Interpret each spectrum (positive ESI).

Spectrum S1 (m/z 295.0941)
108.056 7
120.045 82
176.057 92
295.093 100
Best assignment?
Ion formula C14H11N6O2+; adduct and structure open. Estimated probability 0.97. Elutes at 129 s.
Candidates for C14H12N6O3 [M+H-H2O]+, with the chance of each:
Pteroic acid, Nc1nc(O)c2nc(CNc3ccc(C(=O)O)cc3)cnc2n1, p=0.30
not listed, p=0.70
Peaks:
108.056 = C5H6N3+
120.045 = C7H6NO+
176.057 = C7H6N5O+
295.093 = C14H11N6O2+ (precursor)

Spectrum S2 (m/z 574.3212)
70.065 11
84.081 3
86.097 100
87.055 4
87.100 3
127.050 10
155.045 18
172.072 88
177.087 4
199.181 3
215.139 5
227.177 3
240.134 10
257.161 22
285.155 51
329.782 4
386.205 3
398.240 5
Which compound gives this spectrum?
Low-mass fragments fit 172.072 C6H10N3O3+, 155.045 C6H7N2O3+, 127.050 C5H7N2O2+, 86.097 C5H12N+, 70.065 C4H8N+. Possible markers: 86.097 (leucine or isoleucine immonium). Elutes at 138 s.

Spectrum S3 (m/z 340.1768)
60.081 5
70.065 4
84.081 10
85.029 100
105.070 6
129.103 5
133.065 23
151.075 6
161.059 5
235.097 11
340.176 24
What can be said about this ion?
Tentative composition C17H26NO6+. Estimated probability 0.57. Elutes at 150 s.
Peaks:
60.081 = C3H10N+
84.081 = C5H10N+
85.029 = C4H5O2+
105.070 = C8H9+
133.065 = C9H9O+
151.075 = C9H11O2+
161.059 = C10H9O2+
235.097 = C13H15O4+
340.176 = C17H26NO6+ (precursor)

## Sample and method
Source: Mus musculus
Acquired on: Q Exactive
Method: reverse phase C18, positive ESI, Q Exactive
Extract: methanol-water (1:1)
Material: liver
Data set: ABX 3D Mouse Plates 1-16
